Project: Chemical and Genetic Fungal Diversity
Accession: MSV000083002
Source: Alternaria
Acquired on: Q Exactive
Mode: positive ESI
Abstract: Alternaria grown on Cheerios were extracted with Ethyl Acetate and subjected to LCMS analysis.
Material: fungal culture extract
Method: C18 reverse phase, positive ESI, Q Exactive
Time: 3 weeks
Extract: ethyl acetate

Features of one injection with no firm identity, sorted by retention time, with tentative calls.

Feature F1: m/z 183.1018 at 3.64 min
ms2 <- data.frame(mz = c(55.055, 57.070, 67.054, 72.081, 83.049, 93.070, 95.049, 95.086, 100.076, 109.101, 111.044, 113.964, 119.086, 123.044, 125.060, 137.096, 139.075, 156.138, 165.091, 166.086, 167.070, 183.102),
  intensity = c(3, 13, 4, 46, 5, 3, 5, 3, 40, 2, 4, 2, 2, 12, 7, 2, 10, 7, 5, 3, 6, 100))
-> Ion formula C10H15O3+; adduct and structure open.

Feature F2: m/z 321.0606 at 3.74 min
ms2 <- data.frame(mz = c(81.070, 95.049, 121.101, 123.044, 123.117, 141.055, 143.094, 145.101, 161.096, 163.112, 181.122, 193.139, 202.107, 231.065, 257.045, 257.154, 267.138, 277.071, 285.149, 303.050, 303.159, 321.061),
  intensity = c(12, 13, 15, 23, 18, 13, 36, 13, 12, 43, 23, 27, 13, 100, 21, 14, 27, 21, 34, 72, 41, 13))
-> [M+H]+ of C15H12O8; a weak lead is alternarian acid, COc1cc(O)c(C(=O)O)c(-c2c(C)cc(C(=O)O)oc2=O)c1 or something close to it.

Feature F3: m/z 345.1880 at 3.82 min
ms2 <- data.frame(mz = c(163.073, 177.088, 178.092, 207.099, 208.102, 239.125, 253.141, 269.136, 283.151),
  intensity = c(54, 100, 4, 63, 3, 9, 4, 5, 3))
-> Ion formula probably C15H30NaO7+. This ion alone may not settle the call.
Fragment ions: m/z 269.136 C12H22NaO5+ loss of C3H8O2 | m/z 239.125 C11H20NaO4+ loss of C4H10O3

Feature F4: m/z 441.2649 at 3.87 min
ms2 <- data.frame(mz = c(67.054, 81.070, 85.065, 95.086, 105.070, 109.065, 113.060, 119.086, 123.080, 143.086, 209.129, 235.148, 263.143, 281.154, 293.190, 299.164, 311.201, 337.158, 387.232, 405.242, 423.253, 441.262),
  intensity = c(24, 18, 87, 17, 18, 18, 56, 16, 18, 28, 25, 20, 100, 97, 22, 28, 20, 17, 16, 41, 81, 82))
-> Ion formula probably C27H37O5+. This scan alone may not settle the call.
Fragment ions: m/z 441.262 precursor | m/z 423.253 C27H35O4+ loss of H2O | m/z 405.242 C27H33O3+ loss of 2 H2O | m/z 387.232 C27H31O2+ loss of 3 H2O | m/z 311.201 C21H27O2+ loss of C6H10O3 | m/z 299.164 C19H23O3+ loss of C8H14O2 | m/z 293.190 C21H25O+ loss of C6H12O4 | m/z 281.154 C19H21O2+ loss of C8H16O3 | m/z 263.143 C19H19O+ loss of C8H18O4 | m/z 235.148 C18H19+ | m/z 143.086 C11H11+ | m/z 123.080 C8H11O+ | m/z 119.086 C9H11+ | m/z 113.060 C6H9O2+ | m/z 109.065 C7H9O+ | m/z 105.070 C8H9+ | m/z 95.086 C7H11+ | m/z 85.065 C5H9O+ | m/z 81.070 C6H9+ | m/z 67.054 C5H7+

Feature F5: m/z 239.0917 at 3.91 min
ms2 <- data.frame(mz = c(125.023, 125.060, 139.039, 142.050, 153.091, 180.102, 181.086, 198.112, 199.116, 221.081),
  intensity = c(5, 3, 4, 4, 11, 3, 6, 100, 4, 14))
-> Ion C12H15O5+, likely [M+H]+ of C12H14O5; structure open. Much of the strong signal is not assigned to this ion.

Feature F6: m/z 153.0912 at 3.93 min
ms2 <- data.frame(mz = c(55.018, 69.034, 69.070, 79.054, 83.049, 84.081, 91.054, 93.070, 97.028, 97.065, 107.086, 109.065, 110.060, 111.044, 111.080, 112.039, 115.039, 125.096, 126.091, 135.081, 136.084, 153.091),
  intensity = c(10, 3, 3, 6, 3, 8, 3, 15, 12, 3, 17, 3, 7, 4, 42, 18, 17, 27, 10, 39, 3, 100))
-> Neutral losses: H2O to 135.081, CO to 125.096, C2H2O to 111.080, CH2O2 to 107.086. Low-mass fragments fit 135.081 C9H11O+, 125.096 C8H13O+, 111.080 C7H11O+, 111.044 C6H7O2+, 110.060 C6H8NO+, 109.065 C7H9O+, 107.086 C8H11+, 97.065 C6H9O+, 97.028 C5H5O2+, 93.070 C7H9+, 91.054 C7H7+, 84.081 C5H10N+, 83.049 C5H7O+, 79.054 C6H7+, 69.070 C5H9+, 69.034 C4H5O+, 55.018 C3H3O+. Possible markers: 84.081 (lysine or pipecolate immonium).

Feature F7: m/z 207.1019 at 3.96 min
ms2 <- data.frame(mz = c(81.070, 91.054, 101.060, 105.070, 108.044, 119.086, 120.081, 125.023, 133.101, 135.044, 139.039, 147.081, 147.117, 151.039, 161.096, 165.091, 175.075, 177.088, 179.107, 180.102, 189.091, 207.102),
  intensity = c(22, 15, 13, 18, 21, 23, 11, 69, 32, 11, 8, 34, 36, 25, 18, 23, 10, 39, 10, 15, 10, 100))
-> Neutral losses: C2H2O to 165.091, C4H8 to 151.039, C2H4O2 to 147.081, C2H2O3 to 133.101. Low-mass fragments fit 147.117 C11H15+, 139.039 C7H7O3+, 133.101 C10H13+, 125.023 C6H5O3+, 119.086 C9H11+, 105.070 C8H9+, 101.060 C5H9O2+, 91.054 C7H7+, 81.070 C6H9+. Possible markers: 91.054 (benzyl or tropylium).

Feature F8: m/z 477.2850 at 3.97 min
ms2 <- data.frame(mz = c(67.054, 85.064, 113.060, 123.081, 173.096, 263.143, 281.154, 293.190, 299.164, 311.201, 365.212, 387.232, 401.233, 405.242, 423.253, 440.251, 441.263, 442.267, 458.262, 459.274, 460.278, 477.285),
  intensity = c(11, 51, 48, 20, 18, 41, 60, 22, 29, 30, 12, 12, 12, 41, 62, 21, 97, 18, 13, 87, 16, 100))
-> Ion C27H41O7+, likely [M+H]+ of C27H40O7; structure open.
Fragment ions: m/z 477.285 precursor | m/z 459.274 C27H39O6+ loss of H2O | m/z 441.263 C27H37O5+ loss of 2 H2O | m/z 423.253 C27H35O4+ loss of 3 H2O | m/z 405.242 C27H33O3+ loss of H8O4 | m/z 401.233 C24H33O5+ loss of C3H8O2 | m/z 387.232 C27H31O2+ loss of H10O5 | m/z 365.212 C24H29O3+ loss of C3H12O4 | m/z 311.201 C21H27O2+ loss of C6H14O5 | m/z 299.164 C19H23O3+ loss of C8H18O4 | m/z 173.096 C12H13O+ | m/z 123.081 C8H11O+ | m/z 113.060 C6H9O2+ | m/z 85.064 C5H9O+ | m/z 67.054 C5H7+

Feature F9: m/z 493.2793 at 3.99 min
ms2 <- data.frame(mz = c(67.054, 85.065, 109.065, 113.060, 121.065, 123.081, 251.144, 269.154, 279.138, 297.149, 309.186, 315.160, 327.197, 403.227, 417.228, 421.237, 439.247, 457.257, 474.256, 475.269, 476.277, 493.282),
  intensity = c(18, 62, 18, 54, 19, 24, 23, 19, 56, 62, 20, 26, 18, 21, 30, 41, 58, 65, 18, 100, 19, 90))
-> Ion C27H41O8+, likely [M+H]+ of C27H40O8; structure open. Class: Steroids and steroid derivatives.
Fragment ions: m/z 493.282 precursor | m/z 476.277 C27H40O7+• | m/z 475.269 C27H39O7+ loss of H2O | m/z 457.257 C27H37O6+ loss of 2 H2O | m/z 439.247 C27H35O5+ loss of 3 H2O | m/z 421.237 C27H33O4+ loss of H8O4 | m/z 417.228 C24H33O6+ loss of C3H8O2 | m/z 403.227 C27H31O3+ loss of H10O5 | m/z 327.197 C21H27O3+ loss of C6H14O5 | m/z 315.160 C19H23O4+ loss of C8H18O4 | m/z 269.154 C18H21O2+ | m/z 251.144 C18H19O+ | m/z 123.081 C8H11O+ | m/z 121.065 C8H9O+ | m/z 113.060 C6H9O2+ | m/z 109.065 C7H9O+ | m/z 85.065 C5H9O+ | m/z 67.054 C5H7+

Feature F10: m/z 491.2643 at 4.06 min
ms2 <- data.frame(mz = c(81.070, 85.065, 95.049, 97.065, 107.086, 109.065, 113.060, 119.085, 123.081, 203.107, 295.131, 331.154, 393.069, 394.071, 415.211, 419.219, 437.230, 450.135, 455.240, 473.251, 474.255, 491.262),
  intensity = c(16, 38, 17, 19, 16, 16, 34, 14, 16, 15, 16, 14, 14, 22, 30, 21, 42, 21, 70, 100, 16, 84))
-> Ion C27H39O8+, likely [M+H]+ of C27H38O8; structure open. This scan alone may not settle the call.
Fragment ions: m/z 491.262 precursor | m/z 415.211 C24H31O6+ loss of C3H8O2 | m/z 331.154 C19H23O5+ loss of C8H16O3 | m/z 203.107 C13H15O2+ | m/z 123.081 C8H11O+ | m/z 119.085 C9H11+ | m/z 113.060 C6H9O2+ | m/z 109.065 C7H9O+ | m/z 107.086 C8H11+ | m/z 97.065 C6H9O+ | m/z 95.049 C6H7O+ | m/z 85.065 C5H9O+ | m/z 81.070 C6H9+

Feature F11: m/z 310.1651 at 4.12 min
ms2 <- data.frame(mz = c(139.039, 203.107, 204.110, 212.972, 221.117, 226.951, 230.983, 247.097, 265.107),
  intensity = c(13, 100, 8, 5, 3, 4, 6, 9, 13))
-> Ion C16H24NO5+, likely [M+NH4]+ of C16H20O5; structure open.
Fragment ions: m/z 265.107 C14H17O5+ loss of C2H7N | m/z 247.097 C14H15O4+ loss of C2H9NO | m/z 203.107 C13H15O2+ loss of C3H9NO3 | m/z 139.039 C7H7O3+ loss of C9H17NO2

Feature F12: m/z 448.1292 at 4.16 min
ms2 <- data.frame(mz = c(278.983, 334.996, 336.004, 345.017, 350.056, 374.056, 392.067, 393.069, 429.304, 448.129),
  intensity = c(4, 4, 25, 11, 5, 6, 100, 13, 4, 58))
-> Likely metal adduct ion.

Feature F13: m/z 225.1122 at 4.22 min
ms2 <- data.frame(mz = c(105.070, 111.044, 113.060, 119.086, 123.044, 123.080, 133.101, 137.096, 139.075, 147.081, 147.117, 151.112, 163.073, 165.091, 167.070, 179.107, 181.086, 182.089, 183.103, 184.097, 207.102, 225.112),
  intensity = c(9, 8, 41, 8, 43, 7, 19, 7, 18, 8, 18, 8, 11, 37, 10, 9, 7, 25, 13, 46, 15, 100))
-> Ion formula C12H17O4+; adduct and structure open.
Fragment ions: m/z 225.112 precursor | m/z 207.102 C12H15O3+ loss of H2O | m/z 181.086 C10H13O3+ loss of C2H4O | m/z 179.107 C11H15O2+ loss of CH2O2 | m/z 167.070 C9H11O3+ loss of C3H6O | m/z 165.091 C10H13O2+ loss of C2H4O2 | m/z 151.112 C10H15O+ loss of C2H2O3 | m/z 147.117 C11H15+ loss of CH2O4 | m/z 147.081 C10H11O+ loss of C2H6O3 | m/z 139.075 C8H11O2+ loss of C4H6O2 | m/z 137.096 C9H13O+ loss of C3H4O3 | m/z 133.101 C10H13+ loss of C2H4O4 | m/z 123.080 C8H11O+ loss of C4H6O3 | m/z 123.044 C7H7O2+ loss of C5H10O2 | m/z 119.086 C9H11+ loss of C3H6O4 | m/z 113.060 C6H9O2+ loss of C6H8O2 | m/z 111.044 C6H7O2+ loss of C6H10O2 | m/z 105.070 C8H9+ loss of C4H8O4

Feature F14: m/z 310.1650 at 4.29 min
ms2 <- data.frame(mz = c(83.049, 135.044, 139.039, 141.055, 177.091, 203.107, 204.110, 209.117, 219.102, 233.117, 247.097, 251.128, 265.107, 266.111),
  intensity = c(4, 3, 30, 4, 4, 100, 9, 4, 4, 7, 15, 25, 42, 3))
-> Ion C16H24NO5+, likely [M+NH4]+ of C16H20O5; structure open.
Fragment ions: m/z 265.107 C14H17O5+ loss of C2H7N | m/z 251.128 C14H19O4+ loss of C2H5NO | m/z 247.097 C14H15O4+ loss of C2H9NO | m/z 233.117 C14H17O3+ loss of C2H7NO2 | m/z 209.117 C12H17O3+ loss of C4H7NO2 | m/z 203.107 C13H15O2+ loss of C3H9NO3 | m/z 177.091 C11H13O2+ loss of C5H11NO3 | m/z 139.039 C7H7O3+ loss of C9H17NO2

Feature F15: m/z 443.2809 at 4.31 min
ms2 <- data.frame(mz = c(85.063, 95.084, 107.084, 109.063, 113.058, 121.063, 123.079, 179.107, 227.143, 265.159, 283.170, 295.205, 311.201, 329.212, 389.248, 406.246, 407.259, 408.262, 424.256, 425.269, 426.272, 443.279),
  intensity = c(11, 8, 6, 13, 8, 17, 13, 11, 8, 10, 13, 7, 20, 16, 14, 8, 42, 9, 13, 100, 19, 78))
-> Ion C27H39O5+, likely [M+H]+ of C27H38O5; structure open.
Fragment ions: m/z 443.279 precursor | m/z 425.269 C27H37O4+ loss of H2O | m/z 407.259 C27H35O3+ loss of 2 H2O | m/z 389.248 C27H33O2+ loss of 3 H2O | m/z 329.212 C21H29O3+ loss of C6H10O2 | m/z 311.201 C21H27O2+ loss of C6H12O3 | m/z 295.205 C21H27O+ loss of C6H12O4 | m/z 283.170 C19H23O2+ loss of C8H16O3 | m/z 265.159 C19H21O+ loss of C8H18O4 | m/z 227.143 C16H19O+ | m/z 179.107 C11H15O2+
Ranked candidates for C27H38O5 [M+H]+: CC1CCC2(OC1)OC1CC3C4CC=C5CC(=O)CCC5(C)C4CC(=O)C3(C)C1(O)C2C, p=0.13 | something else, p=0.87

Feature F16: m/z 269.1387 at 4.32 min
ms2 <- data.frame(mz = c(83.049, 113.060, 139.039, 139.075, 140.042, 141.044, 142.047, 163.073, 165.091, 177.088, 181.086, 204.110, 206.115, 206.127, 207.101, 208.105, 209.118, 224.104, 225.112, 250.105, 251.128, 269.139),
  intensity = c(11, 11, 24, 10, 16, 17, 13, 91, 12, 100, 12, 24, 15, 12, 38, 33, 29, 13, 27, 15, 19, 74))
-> Ion formula C14H21O5+; adduct and structure open. This scan alone may not settle the call.

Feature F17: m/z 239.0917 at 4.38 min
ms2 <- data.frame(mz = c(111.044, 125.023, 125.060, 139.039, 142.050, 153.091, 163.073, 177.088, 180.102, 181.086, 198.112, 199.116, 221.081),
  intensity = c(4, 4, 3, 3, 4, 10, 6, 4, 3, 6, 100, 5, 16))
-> Ion C12H15O5+, likely [M+H]+ of C12H14O5; structure open. Much of the strong signal is not assigned to this ion.

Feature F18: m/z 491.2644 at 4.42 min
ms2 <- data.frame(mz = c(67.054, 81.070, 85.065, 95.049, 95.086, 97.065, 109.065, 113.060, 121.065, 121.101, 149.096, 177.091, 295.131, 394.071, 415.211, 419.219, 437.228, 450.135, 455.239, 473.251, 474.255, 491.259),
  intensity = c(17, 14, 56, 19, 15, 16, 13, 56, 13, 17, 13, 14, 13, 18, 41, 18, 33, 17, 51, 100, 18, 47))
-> Ion C27H39O8+, likely [M+H]+ of C27H38O8; structure open.
Fragment ions: m/z 491.259 precursor | m/z 415.211 C24H31O6+ loss of C3H8O2 | m/z 177.091 C11H13O2+ | m/z 149.096 C10H13O+ | m/z 121.065 C8H9O+ | m/z 113.060 C6H9O2+ | m/z 109.065 C7H9O+ | m/z 97.065 C6H9O+ | m/z 95.086 C7H11+ | m/z 95.049 C6H7O+ | m/z 85.065 C5H9O+ | m/z 81.070 C6H9+ | m/z 67.054 C5H7+

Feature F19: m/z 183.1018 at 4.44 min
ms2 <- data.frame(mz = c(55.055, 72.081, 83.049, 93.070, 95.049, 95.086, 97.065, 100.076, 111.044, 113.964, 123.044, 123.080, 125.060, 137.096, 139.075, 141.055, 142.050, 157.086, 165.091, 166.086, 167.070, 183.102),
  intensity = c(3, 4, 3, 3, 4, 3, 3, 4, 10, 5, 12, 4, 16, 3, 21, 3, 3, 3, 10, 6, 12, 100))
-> Ion C10H15O3+, likely [M+H]+ of C10H14O3; structure open.
Fragment ions: m/z 183.102 precursor | m/z 167.070 C9H11O3+ loss of CH4 | m/z 165.091 C10H13O2+ loss of H2O | m/z 157.086 C8H13O3+ loss of C2H2 | m/z 141.055 C7H9O3+ loss of C3H6 | m/z 139.075 C8H11O2+ loss of C2H4O | m/z 137.096 C9H13O+ loss of CH2O2 | m/z 125.060 C7H9O2+ loss of C3H6O | m/z 123.080 C8H11O+ loss of C2H4O2 | m/z 123.044 C7H7O2+ loss of C3H8O | m/z 111.044 C6H7O2+ loss of C4H8O | m/z 97.065 C6H9O+ loss of C4H6O2 | m/z 95.086 C7H11+ loss of C3H4O3 | m/z 95.049 C6H7O+ loss of C4H8O2 | m/z 93.070 C7H9+ loss of C3H6O3 | m/z 83.049 C5H7O+ loss of C5H8O2 | m/z 55.055 C4H7+ loss of C6H8O3

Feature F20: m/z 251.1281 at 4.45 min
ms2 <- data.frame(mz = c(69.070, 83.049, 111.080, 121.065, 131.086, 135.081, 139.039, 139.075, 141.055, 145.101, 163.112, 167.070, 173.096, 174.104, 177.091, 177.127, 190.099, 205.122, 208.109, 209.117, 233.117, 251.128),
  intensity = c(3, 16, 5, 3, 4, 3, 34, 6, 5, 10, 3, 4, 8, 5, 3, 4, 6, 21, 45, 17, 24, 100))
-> Ion formula C14H19O4+; adduct and structure open. This scan alone may not settle the call.
Fragment ions: m/z 251.128 precursor | m/z 233.117 C14H17O3+ loss of H2O | m/z 209.117 C12H17O3+ loss of C2H2O | m/z 208.109 C12H16O3+• | m/z 205.122 C13H17O2+ loss of CH2O2 | m/z 190.099 C12H14O2+• | m/z 177.127 C12H17O+ loss of C2H2O3 | m/z 177.091 C11H13O2+ loss of C3H6O2 | m/z 174.104 C12H14O+• | m/z 173.096 C12H13O+ loss of C2H6O3 | m/z 167.070 C9H11O3+ loss of C5H8O | m/z 163.112 C11H15O+ loss of C3H4O3 | m/z 145.101 C11H13+ loss of C3H6O4 | m/z 141.055 C7H9O3+ loss of C7H10O | m/z 139.075 C8H11O2+ loss of C6H8O2 | m/z 139.039 C7H7O3+ loss of C7H12O | m/z 135.081 C9H11O+ loss of C5H8O3 | m/z 131.086 C10H11+ loss of C4H8O4 | m/z 121.065 C8H9O+ loss of C6H10O3 | m/z 111.080 C7H11O+ loss of C7H8O3 | m/z 83.049 C5H7O+ loss of C9H12O3 | m/z 69.070 C5H9+ loss of C9H10O4

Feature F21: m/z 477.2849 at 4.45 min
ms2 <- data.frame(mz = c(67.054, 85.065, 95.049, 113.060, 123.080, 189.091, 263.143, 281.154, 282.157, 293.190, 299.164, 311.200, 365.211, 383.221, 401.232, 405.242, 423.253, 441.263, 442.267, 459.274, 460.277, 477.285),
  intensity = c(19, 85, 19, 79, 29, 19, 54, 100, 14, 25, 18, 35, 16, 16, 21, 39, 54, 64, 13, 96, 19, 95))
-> Ion C27H41O7+, likely [M+H]+ of C27H40O7; structure open.
Fragment ions: m/z 477.285 precursor | m/z 459.274 C27H39O6+ loss of H2O | m/z 441.263 C27H37O5+ loss of 2 H2O | m/z 423.253 C27H35O4+ loss of 3 H2O | m/z 405.242 C27H33O3+ loss of H8O4 | m/z 401.232 C24H33O5+ loss of C3H8O2 | m/z 383.221 C24H31O4+ loss of C3H10O3 | m/z 365.211 C24H29O3+ loss of C3H12O4 | m/z 311.200 C21H27O2+ loss of C6H14O5 | m/z 299.164 C19H23O3+ loss of C8H18O4 | m/z 189.091 C12H13O2+ | m/z 123.080 C8H11O+ | m/z 113.060 C6H9O2+ | m/z 95.049 C6H7O+ | m/z 85.065 C5H9O+ | m/z 67.054 C5H7+

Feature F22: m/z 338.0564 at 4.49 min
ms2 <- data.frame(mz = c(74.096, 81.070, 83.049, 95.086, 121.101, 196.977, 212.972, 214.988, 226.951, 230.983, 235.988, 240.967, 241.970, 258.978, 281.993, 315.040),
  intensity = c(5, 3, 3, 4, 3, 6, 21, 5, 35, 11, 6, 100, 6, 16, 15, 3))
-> Likely inorganic or metal-containing ion.
